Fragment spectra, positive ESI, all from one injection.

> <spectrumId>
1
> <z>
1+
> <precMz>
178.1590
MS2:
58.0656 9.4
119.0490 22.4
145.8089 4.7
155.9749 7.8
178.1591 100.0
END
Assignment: Likely formula C12H19N ([M+H]+, ion C12H20N+). Observed at 0.2 min.

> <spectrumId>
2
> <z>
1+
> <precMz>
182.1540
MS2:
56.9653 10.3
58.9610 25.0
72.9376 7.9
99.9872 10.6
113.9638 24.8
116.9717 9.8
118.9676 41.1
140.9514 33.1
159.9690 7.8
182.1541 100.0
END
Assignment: Reads as inorganic or metal-containing ion. Estimated probability 0.80. Observed at 3.4 min.

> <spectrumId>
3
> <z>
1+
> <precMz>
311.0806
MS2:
68.0501 4.3 = C4H6N+
108.0445 47.3 = C6H6NO+
156.0112 60.7 = C6H6NO2S+ (piece *S(=O)(=O)c1ccc(N)cc1)
156.0767 90.9 = C6H10N3O2+ (piece *Nc1cc(OC)nc(OC)n1)
173.0574 3.9
182.0923 2.9
245.1034 16.6 = C12H13N4O2+
311.0800 100.0 = precursor
END
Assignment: Likely Sulfadimethoxine, COc1cc(NS(=O)(=O)c2ccc(N)cc2)nc(OC)n1 (C12H14N4O4S, [M+H]+). Likely class: Benzene and substituted derivatives. Estimated probability 0.77. Observed at 3.6 min.
Chance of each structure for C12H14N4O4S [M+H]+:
  Sulfadimethoxine, COc1cc(NS(=O)(=O)c2ccc(N)cc2)nc(OC)n1 0.77
  sulphamoprine, COc1cc(OC)nc(NS(=O)(=O)c2ccc(N)cc2)n1 0.09
  Sulfadoxine, COc1ncnc(NS(=O)(=O)c2ccc(N)cc2)c1OC 0.05
  not listed 0.09

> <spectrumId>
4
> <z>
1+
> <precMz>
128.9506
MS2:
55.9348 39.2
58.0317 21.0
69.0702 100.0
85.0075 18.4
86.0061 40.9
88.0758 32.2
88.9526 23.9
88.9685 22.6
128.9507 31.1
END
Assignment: Reads as inorganic or metal-containing ion. This scan alone may not settle the call. Estimated probability 0.78. Observed at 4.0 min.

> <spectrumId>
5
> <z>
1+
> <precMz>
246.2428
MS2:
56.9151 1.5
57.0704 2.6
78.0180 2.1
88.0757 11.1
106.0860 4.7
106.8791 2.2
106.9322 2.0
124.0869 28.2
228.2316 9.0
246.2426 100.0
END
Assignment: The ion is C14H32NO2+. Observed at 4.2 min.

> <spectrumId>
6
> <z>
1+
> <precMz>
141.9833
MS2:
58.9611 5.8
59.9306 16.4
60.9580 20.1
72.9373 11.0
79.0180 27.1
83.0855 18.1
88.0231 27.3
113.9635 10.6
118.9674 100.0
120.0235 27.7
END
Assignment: No confident formula. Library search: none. Observed at 5.3 min.

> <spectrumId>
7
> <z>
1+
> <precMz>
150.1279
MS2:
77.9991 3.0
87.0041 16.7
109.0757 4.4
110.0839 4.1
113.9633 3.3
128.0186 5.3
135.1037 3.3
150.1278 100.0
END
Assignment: The ion is C10H16N+. Observed at 6.1 min.

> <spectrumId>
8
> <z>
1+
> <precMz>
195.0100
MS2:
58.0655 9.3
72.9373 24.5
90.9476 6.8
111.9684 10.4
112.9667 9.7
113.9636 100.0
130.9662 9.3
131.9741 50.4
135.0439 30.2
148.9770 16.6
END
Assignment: Reads as inorganic or metal-containing ion. Estimated probability 0.80. Observed at 8.1 min.

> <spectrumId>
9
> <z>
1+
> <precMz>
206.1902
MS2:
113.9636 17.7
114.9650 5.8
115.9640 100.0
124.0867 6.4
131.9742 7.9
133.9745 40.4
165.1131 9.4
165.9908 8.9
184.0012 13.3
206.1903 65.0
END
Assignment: Best ion formula, uncertain: C14H24N+. Another ion of the same compound would help confirm this. Much of the strong signal is not assigned to this ion. Observed at 8.9 min.

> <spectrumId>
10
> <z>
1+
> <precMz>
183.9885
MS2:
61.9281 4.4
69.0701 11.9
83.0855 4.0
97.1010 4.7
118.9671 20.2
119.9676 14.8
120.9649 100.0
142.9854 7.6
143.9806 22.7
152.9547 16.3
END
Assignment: Reads as inorganic or metal-containing ion. Estimated probability 0.65. Observed at 8.9 min.

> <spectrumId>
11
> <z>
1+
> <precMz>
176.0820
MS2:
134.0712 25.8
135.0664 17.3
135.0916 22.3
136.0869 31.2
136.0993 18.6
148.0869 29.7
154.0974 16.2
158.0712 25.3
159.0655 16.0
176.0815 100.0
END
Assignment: The ion is C9H10N3O+. Observed at 11.8 min.

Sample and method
MS platform: Q Exactive
Run type: blank
Method: C18 positive mode Q Exactive
Study: ONR Primary - Human-Plasma
